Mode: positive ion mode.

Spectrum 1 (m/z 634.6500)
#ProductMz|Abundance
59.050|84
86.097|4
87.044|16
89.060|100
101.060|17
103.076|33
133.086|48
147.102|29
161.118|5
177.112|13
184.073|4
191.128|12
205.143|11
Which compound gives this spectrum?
Fragments with one fitting formula: 89.060 C4H9O2+, 87.044 C4H7O2+, 59.050 C3H7O+. No formula scored well. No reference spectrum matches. Elutes at 4.5 min.

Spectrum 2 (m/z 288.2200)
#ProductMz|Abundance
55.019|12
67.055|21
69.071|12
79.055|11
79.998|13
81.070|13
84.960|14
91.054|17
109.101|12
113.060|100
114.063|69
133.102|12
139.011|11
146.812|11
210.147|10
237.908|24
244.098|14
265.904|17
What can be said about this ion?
Fragments with one fitting formula: 81.070 C6H9+, 79.055 C6H7+, 69.071 C5H9+, 67.055 C5H7+, 55.019 C3H3O+. No formula scored well. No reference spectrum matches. Elutes at 4.4 min.

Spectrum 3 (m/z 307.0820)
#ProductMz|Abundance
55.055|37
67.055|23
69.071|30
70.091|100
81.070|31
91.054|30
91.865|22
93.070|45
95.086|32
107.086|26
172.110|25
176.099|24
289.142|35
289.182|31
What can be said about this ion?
Tentative composition C16H11N4O3+. The call may need more than this one scan. Elutes at 4.6 min.

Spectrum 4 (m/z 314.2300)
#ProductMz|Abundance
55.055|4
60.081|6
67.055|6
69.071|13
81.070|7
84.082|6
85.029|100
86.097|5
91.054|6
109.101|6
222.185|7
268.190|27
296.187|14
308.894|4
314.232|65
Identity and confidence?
Tentative composition C17H32NO4+. Confidence 0.76. Elutes at 4.5 min.
Annotated peaks: 314.232 = C17H32NO4+ (precursor) | 268.190 = C15H26NO3+ (loss of C2H6O) | 222.185 = C14H24NO+ (loss of C3H8O3) | 109.101 = C8H13+ | 91.054 = C7H7+ | 86.097 = C5H12N+ | 85.029 = C4H5O2+ | 84.082 = C5H10N+ | 81.070 = C6H9+ | 69.071 = C5H9+ | 67.055 = C5H7+ | 60.081 = C3H10N+ | 55.055 = C4H7+

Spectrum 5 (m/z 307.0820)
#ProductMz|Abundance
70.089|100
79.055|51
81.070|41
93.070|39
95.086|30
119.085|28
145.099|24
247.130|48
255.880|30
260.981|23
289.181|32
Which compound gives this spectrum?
Fragments with one fitting formula: 95.086 C7H11+, 93.070 C7H9+, 81.070 C6H9+, 79.055 C6H7+. No formula scored well. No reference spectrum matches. Elutes at 4.5 min.

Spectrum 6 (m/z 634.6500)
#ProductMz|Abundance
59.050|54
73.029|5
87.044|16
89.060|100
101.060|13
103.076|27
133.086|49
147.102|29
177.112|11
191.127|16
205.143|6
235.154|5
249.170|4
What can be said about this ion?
Fragments with one fitting formula: 89.060 C4H9O2+, 87.044 C4H7O2+, 73.029 C3H5O2+, 59.050 C3H7O+. No formula scored well. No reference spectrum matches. Elutes at 4.5 min.

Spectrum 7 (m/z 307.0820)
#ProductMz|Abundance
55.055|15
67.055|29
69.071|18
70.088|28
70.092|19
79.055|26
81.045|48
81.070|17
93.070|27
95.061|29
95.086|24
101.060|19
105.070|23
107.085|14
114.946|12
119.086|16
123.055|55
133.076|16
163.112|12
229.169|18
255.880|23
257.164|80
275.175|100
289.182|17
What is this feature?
Fragments with one fitting formula: 119.086 C9H11+, 105.070 C8H9+, 95.086 C7H11+, 95.061 C5H7N2+, 93.070 C7H9+, 81.070 C6H9+, 81.045 C4H5N2+, 79.055 C6H7+, 69.071 C5H9+, 67.055 C5H7+, 55.055 C4H7+. No formula scored well. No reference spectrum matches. Elutes at 4.6 min.

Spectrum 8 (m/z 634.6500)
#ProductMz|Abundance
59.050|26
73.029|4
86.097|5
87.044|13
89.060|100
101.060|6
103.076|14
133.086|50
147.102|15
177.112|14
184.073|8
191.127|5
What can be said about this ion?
Fragments with one fitting formula: 89.060 C4H9O2+, 87.044 C4H7O2+, 86.097 C5H12N+, 59.050 C3H7O+. No formula scored well. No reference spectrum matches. Elutes at 4.6 min.

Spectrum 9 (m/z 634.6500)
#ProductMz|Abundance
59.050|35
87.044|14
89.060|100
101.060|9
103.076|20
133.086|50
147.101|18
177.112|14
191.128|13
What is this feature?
Fragments with one fitting formula: 89.060 C4H9O2+, 87.044 C4H7O2+, 59.050 C3H7O+. No formula scored well. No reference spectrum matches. Elutes at 4.5 min.

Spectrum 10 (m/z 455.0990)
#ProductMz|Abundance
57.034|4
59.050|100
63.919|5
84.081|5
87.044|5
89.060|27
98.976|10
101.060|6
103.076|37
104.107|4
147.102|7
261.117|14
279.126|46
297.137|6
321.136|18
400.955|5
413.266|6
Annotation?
Fragments with one fitting formula: 89.060 C4H9O2+, 84.081 C5H10N+, 59.050 C3H7O+. No formula scored well. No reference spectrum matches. Elutes at 4.6 min.

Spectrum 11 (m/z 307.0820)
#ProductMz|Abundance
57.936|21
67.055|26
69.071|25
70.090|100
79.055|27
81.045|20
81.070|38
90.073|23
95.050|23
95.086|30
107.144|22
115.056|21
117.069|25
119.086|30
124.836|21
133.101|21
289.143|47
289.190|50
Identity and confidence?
Fragments with one fitting formula: 119.086 C9H11+, 95.086 C7H11+, 81.070 C6H9+, 81.045 C4H5N2+, 79.055 C6H7+, 69.071 C5H9+, 67.055 C5H7+. No formula scored well. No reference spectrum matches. Elutes at 4.5 min.

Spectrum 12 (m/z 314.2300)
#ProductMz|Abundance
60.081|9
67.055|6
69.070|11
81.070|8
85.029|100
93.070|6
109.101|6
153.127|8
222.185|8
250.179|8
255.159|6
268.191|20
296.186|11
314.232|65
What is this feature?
Tentative composition C17H32NO4+. Confidence 0.76. Elutes at 4.5 min.
Annotated peaks: 314.232 = C17H32NO4+ (precursor) | 268.191 = C15H26NO3+ (loss of C2H6O) | 255.159 = C14H23O4+ (loss of C3H9N) | 250.179 = C15H24NO2+ (loss of C2H8O2) | 222.185 = C14H24NO+ (loss of C3H8O3) | 153.127 = C10H17O+ | 109.101 = C8H13+ | 93.070 = C7H9+ | 85.029 = C4H5O2+ | 81.070 = C6H9+ | 69.070 = C5H9+ | 67.055 = C5H7+ | 60.081 = C3H10N+

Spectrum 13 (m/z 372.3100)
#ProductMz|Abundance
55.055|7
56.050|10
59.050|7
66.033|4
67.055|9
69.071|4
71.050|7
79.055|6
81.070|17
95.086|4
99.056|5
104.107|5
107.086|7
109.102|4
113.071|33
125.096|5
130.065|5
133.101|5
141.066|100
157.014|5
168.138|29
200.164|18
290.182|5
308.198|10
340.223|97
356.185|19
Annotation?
Tentative composition C21H42NO4+. A better scan would help confirm this. Elutes at 4.5 min.

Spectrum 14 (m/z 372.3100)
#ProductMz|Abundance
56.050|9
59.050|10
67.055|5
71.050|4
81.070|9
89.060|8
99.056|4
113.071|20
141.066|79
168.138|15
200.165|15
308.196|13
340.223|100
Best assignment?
Tentative composition C21H42NO4+. A better scan would help confirm this. Elutes at 4.6 min.

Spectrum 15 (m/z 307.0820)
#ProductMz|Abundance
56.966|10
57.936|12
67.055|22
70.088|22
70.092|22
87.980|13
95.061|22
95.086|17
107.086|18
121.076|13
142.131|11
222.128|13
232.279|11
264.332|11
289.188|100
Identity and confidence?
The ion is C16H11N4O3+. A better scan would help confirm this. Elutes at 4.4 min.

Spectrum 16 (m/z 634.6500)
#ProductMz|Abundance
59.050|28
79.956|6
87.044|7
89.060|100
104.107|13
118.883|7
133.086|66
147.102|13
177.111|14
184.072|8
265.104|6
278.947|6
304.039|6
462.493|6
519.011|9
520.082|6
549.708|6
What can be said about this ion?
Fragments with one fitting formula: 104.107 C5H14NO+, 89.060 C4H9O2+, 87.044 C4H7O2+, 59.050 C3H7O+. No formula scored well. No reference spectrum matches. Elutes at 4.6 min.

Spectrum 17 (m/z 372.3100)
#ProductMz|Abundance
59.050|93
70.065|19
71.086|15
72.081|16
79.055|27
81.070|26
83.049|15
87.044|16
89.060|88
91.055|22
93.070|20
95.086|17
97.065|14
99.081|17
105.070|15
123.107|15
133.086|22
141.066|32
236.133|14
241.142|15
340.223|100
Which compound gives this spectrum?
Tentative composition C21H42NO4+. Confidence 0.64. Elutes at 4.6 min.
Annotated peaks: 105.070 = C8H9+ | 99.081 = C6H11O+ | 97.065 = C6H9O+ | 95.086 = C7H11+ | 93.070 = C7H9+ | 91.055 = C7H7+ | 87.044 = C4H7O2+ | 83.049 = C5H7O+ | 81.070 = C6H9+ | 79.055 = C6H7+ | 72.081 = C4H10N+ | 71.086 = C5H11+ | 70.065 = C4H8N+ | 59.050 = C3H7O+

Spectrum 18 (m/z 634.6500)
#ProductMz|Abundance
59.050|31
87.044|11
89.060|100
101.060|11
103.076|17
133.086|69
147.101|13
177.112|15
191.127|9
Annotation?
Fragments with one fitting formula: 89.060 C4H9O2+, 87.044 C4H7O2+, 59.050 C3H7O+. No formula scored well. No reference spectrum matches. Elutes at 4.6 min.

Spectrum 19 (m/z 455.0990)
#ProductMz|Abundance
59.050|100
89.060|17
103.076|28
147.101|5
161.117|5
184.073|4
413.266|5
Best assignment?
Fragments with one fitting formula: 89.060 C4H9O2+, 59.050 C3H7O+. No formula scored well. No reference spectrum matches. Elutes at 4.6 min.

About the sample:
Source: Papio
MS platform: Q Exactive
Study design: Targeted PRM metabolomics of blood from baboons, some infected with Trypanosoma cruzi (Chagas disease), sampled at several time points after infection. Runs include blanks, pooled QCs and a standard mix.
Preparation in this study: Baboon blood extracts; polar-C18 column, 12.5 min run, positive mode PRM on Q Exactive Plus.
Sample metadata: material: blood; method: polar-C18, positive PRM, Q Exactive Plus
Data set: Massive UTEP BB Pos PRM 04192019
